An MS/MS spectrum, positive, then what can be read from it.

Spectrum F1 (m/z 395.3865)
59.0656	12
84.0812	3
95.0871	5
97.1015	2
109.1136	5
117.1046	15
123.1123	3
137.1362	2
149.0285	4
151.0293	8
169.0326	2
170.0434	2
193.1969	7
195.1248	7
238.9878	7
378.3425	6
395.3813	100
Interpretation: Low-mass fragments fit 97.1015 C7H13+, 84.0812 C5H10N+. Formula: undetermined. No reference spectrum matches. Observed at 225 s.

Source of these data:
Sample origin: Homo sapiens
Strain: HuH-7_Lok
Material: HuH-7_Lok liver cell line cells
Dose: 200 µM oleate for 24 h
Medium: delipidated serum DMEM
Treatment: BSA-oleate
Genotype: PNPLA3 wild type overexpression
Study: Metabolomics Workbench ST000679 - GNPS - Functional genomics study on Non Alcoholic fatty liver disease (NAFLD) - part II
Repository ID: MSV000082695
